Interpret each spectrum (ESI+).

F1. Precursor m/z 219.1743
Big peaks, 33-100%	219.1740 [C15H23O+ (precursor)]
Mid-size peaks, 8-33%	203.1428 [C14H19O+ (CH4 lost)]
Small peaks, 0-8%	204.1460	205.1585 [C14H21O+ (CH2 lost)]	135.9261
Result: Likely formula C15H22O ([M+H]+, ion C15H23O+). RT 2892 s.
Ranked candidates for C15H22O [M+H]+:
  3,4,4a,8,8-pentamethyl-6,7-dihydro-5H-naphthalen-2-one, CC1=C(C)C2(C)CCCC(C)(C)C2=CC1=O (0.10)
  2,2,3,4,5,6,7-heptamethyl-4H-1-benzofuran, CC1=C2OC(C)(C)C(C)=C2C(C)C(C)=C1C (0.05)
  none of these (0.85)

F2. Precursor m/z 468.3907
Big peaks, 33-100%	89.0601	133.0859
Mid-size peaks, 8-33%	219.1742 [C15H23O+]	109.1016 [C8H13+]	177.1117	71.0861 [C5H11+]	57.0705 [C4H9+]	95.0858 [C7H11+]	252.1126	83.0860 [C6H11+]
Small peaks, 0-8%	81.0703 [C6H9+]	67.0547 [C5H7+]	85.1015 [C6H13+]	283.1740	69.0706 [C5H9+]	123.1166 [C9H15+]	352.1938	121.1010 [C9H13+]
Result: Likely formula C24H50O7 ([M+NH4]+, ion C24H54NO7+). Class: Organooxygen compounds. RT 2892 s.
Ranked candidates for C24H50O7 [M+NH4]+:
  Hexaethylene glycol monododecyl ether, CCCCCCCCCCCCOCCOCCOCCOCCOCCOCCO (0.31)
  none of these (0.69)

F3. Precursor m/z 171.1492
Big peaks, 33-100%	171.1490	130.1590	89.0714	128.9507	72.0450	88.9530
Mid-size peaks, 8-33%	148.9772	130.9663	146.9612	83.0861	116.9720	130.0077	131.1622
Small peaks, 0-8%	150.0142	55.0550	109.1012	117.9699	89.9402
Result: Best ion formula, uncertain: C9H19N2O+. A better scan would help confirm this. RT 2893 s.

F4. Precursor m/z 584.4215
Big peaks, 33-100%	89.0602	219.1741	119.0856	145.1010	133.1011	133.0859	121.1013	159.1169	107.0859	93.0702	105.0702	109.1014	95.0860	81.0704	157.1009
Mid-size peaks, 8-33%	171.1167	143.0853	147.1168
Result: Small ions: 171.1167 C13H15+, 159.1169 C12H15+, 157.1009 C12H13+, 147.1168 C11H15+, 145.1010 C11H13+, 143.0853 C11H11+, 133.1011 C10H13+, 133.0859 C6H13O3+, 121.1013 C9H13+, 119.0856 C9H11+, 109.1014 C8H13+, 107.0859 C8H11+, 105.0702 C8H9+, 95.0860 C7H11+, 93.0702 C7H9+, 89.0602 C4H9O2+, 81.0704 C6H9+. Possible markers: 133.0859 (polyethylene glycol unit), 89.0602 (polyethylene glycol unit). RT 2893 s.

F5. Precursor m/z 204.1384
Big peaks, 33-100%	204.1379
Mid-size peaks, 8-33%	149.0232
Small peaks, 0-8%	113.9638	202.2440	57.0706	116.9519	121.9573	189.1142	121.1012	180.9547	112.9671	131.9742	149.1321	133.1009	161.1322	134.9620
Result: Best ion formula, uncertain: C13H18NO+. RT 2893 s.

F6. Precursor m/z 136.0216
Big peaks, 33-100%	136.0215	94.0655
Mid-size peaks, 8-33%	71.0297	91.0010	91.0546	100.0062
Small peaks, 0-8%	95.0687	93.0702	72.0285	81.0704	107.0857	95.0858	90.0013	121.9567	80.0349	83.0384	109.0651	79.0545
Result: Best ion formula, uncertain: C7H6NS+. This spectrum alone may not be enough to confirm it. Much of the strong signal is not assigned to this ion. RT 2893 s.

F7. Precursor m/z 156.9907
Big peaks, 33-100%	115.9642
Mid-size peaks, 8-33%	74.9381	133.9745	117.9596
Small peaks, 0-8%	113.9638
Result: Likely inorganic or metal-containing ion. RT 2894 s.

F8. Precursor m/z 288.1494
Big peaks, 33-100%	288.1490 [C19H18N3+ (precursor)]	195.0915 [C13H11N2+ (C6H7N lost)]
Mid-size peaks, 8-33%	119.9938	286.3015	196.0950
Small peaks, 0-8%	94.0655 [C6H8N+ (C13H10N2 lost)]	235.8948	88.0221	118.9673	240.8754	237.8934
Result: Tentatively Triphenylguanidine, c1ccc(N=C(Nc2ccccc2)Nc2ccccc2)cc1 or a related isomer (C19H17N3, [M+H]+). RT 2894 s.
Ranked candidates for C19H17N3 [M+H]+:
  Triphenylguanidine, c1ccc(N=C(Nc2ccccc2)Nc2ccccc2)cc1 (0.35)
  C.I. Basic Red 9, N=C1C=CC(=C(c2ccc(N)cc2)c2ccc(N)cc2)C=C1 (0.03)
  none of these (0.62)

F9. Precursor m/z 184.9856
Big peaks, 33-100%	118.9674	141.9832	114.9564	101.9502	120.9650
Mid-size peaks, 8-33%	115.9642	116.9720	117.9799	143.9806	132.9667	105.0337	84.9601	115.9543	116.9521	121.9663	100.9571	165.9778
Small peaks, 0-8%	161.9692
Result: Likely inorganic or metal-containing ion. RT 2895 s.

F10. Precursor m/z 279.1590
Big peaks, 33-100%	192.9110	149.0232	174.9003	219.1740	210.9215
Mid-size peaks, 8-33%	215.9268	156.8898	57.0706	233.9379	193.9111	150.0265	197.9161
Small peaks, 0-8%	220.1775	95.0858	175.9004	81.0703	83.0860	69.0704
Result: Ion formula C16H23O4+; adduct and structure open. Much of the strong signal is not assigned to this ion. RT 2895 s.

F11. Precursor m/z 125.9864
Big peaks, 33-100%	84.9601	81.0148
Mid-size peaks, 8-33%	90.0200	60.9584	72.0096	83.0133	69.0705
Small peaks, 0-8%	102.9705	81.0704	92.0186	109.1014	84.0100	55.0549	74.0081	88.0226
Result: Not annotated. RT 2896 s.

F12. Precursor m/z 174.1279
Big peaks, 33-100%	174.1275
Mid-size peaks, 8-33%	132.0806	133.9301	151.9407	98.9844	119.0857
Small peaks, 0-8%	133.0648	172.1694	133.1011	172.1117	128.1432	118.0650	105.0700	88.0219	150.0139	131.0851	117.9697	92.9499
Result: Mass differences fit C3H6 to 132.0806, C4H8 to 118.0650. Small ions: 133.1011 C10H13+, 132.0806 C9H10N+, 119.0857 C9H11+, 118.0650 C8H8N+, 105.0700 C8H9+. RT 2896 s.

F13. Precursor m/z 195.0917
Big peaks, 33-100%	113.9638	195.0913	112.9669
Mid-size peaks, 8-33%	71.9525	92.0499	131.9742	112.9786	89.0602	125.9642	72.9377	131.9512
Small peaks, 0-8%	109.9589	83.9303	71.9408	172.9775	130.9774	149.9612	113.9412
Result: Ion formula C13H11N2+; adduct and structure open. May be an in-source fragment. Much of the strong signal is not assigned to this ion. RT 2896 s.

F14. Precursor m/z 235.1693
Big peaks, 33-100%	235.1688 [C15H23O2+ (precursor)]
Mid-size peaks, 8-33%	179.1064 [C11H15O2+ (C4H8 lost)]	57.0706 [C4H9+ (C11H14O2 lost)]
Small peaks, 0-8%	213.0113	180.1101	172.9773	154.9668	95.0856 [C7H11+ (C8H12O2 lost)]	125.9640
Result: Tentatively 3,5-Ditert-butyl-4-hydroxybenzaldehyde, CC(C)(C)c1cc(C=O)cc(C(C)(C)C)c1O or a related isomer (C15H22O2, [M+H]+). RT 2898 s.
Ranked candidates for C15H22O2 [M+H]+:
  3,5-Ditert-butyl-4-hydroxybenzaldehyde, CC(C)(C)c1cc(C=O)cc(C(C)(C)C)c1O (0.42)
  3,5-Di-tert-butylsalicylaldehyde, CC(C)(C)c1cc(C=O)c(O)c(C(C)(C)C)c1 (0.06)
  none of these (0.52)

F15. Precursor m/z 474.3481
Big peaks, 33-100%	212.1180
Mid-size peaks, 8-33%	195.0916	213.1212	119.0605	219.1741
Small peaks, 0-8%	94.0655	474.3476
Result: Small ions: 119.0605 C7H7N2+, 94.0655 C6H8N+. RT 2899 s.

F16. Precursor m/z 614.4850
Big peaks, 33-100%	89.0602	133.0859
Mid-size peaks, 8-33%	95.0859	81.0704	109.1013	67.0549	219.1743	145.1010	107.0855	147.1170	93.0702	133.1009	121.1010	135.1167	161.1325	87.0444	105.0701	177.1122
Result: Small ions: 161.1325 C12H17+, 147.1170 C11H15+, 145.1010 C11H13+, 135.1167 C10H15+, 133.1009 C10H13+, 133.0859 C6H13O3+, 121.1010 C9H13+, 109.1013 C8H13+, 107.0855 C8H11+, 105.0701 C8H9+, 95.0859 C7H11+, 93.0702 C7H9+, 89.0602 C4H9O2+, 87.0444 C4H7O2+, 81.0704 C6H9+. Possible markers: 133.0859 (polyethylene glycol unit), 89.0602 (polyethylene glycol unit). RT 2899 s.

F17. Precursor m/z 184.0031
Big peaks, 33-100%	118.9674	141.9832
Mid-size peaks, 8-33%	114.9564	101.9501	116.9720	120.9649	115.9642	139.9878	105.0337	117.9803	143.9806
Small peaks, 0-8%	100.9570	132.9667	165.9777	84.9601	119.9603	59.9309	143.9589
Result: Likely inorganic or metal-containing ion. RT 2899 s.

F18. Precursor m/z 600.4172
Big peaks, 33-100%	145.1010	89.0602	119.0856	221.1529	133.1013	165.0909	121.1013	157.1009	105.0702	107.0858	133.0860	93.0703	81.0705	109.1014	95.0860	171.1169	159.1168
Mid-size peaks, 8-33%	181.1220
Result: Small ions: 171.1169 C13H15+, 159.1168 C12H15+, 145.1010 C11H13+, 133.1013 C10H13+, 133.0860 C6H13O3+, 121.1013 C9H13+, 119.0856 C9H11+, 109.1014 C8H13+, 107.0858 C8H11+, 105.0702 C8H9+, 95.0860 C7H11+, 93.0703 C7H9+, 89.0602 C4H9O2+. Possible markers: 133.0860 (polyethylene glycol unit), 89.0602 (polyethylene glycol unit). RT 2899 s.

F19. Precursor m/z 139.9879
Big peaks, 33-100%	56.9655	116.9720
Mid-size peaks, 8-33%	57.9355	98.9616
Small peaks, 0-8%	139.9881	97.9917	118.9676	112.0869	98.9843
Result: Likely inorganic or metal-containing ion. RT 2900 s.

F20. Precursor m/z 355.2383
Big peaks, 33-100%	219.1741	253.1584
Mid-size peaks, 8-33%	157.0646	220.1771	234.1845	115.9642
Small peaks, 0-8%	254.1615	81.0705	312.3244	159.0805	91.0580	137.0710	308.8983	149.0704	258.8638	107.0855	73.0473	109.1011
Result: Small ions: 157.0646 C11H9O+, 137.0710 C7H9N2O+. Tentative formulas, best first: C22H31N2O2+ 0.34. RT 2900 s.

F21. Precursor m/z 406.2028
Big peaks, 33-100%	212.1180 [C13H14N3+ (C13H10N2 lost)]
Mid-size peaks, 8-33%	97.1015 [C7H13+]	213.1213	83.0860 [C6H11+]	57.0706 [C4H9+]	69.0705 [C5H9+]	71.0861 [C5H11+]
Small peaks, 0-8%	313.1445 [C20H17N4+ (C6H7N lost)]	195.0915 [C13H11N2+]	111.1171 [C8H15+]	85.1016 [C6H13+]	94.0656 [C6H8N+]	406.2032 [C26H24N5+ (precursor)]	119.0605 [C7H7N2+]
Result: Best ion formula, uncertain: C26H24N5+. RT 2901 s.

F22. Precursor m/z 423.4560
Big peaks, 33-100%	89.0602	133.0860	97.1015 [C7H13+]	83.0860 [C6H11+]	212.1181	69.0705 [C5H9+]	57.0706 [C4H9+]
Mid-size peaks, 8-33%	71.0861 [C5H11+]	95.0860 [C7H11+]	81.0704 [C6H9+]	85.1017 [C6H13+]	111.1171 [C8H15+]	109.1015 [C8H13+]	239.1483	123.1170 [C9H15+]	107.0856	55.0548 [C4H7+]	165.0908
Result: Likely formula C29H58O ([M+H]+, ion C29H59O+). RT 2901 s.

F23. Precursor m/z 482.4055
Big peaks, 33-100%	89.0602	133.0859
Mid-size peaks, 8-33%	219.1741 [C15H23O+]	177.1120
Small peaks, 0-8%	283.1757 [C12H27O7+ (C13H29N lost)]	212.1179	83.0858 [C6H11+]	57.0705 [C4H9+]	71.0860 [C5H11+]	85.1014 [C6H13+]
Result: Likely formula C25H52O7 ([M+NH4]+, ion C25H56NO7+). Class: Organooxygen compounds. RT 2901 s.
Ranked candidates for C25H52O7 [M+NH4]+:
  CCCCCCCCCCCCCOCCOCCOCCOCCOCCOCCO (0.14)
  CCCCCCCCCCCC(C)OCCOCCOCCOCCOCCOCCO (in silico) (0.08)
  none of these (0.78)

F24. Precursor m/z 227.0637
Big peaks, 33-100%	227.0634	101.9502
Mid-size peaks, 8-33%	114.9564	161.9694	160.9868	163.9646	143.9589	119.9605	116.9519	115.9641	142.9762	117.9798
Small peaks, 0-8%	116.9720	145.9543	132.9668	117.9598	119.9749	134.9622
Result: No confident match or formula. RT 2901 s.

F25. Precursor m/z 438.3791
Big peaks, 33-100%	89.0602	133.0859
Mid-size peaks, 8-33%	239.1487 [C10H23O6+ (C13H29N lost)]
Small peaks, 0-8%	57.0706 [C4H9+]	81.0704 [C6H9+]	219.1742 [C15H23O+]	95.0859 [C7H11+]	177.1120	109.1012 [C8H13+]	134.0892	93.0701 [C7H9+]	195.1221 [C8H19O5+]	151.0961 [C6H15O4+]
Result: Likely formula C23H48O6 ([M+NH4]+, ion C23H52NO6+). RT 2902 s.
Ranked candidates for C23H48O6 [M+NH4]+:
  2-[2-[2-[2-(2-tridecoxyethoxy)ethoxy]ethoxy]ethoxy]ethanol, CCCCCCCCCCCCCOCCOCCOCCOCCOCCO (0.10)
  CCCCCCCCCCCC(C)OCCOCCOCCOCCOCCO (in silico) (0.07)
  none of these (0.83)

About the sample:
Species: Nelumbo nucifera
Mass spectrometer: Q Exactive
Study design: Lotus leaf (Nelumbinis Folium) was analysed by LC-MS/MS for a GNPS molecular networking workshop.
Method: Q Exactive
Material: leaf
Title: Workshop molecular network
Tags: Lotus leaf (Nelumbinis Folium), GNPS
Accession: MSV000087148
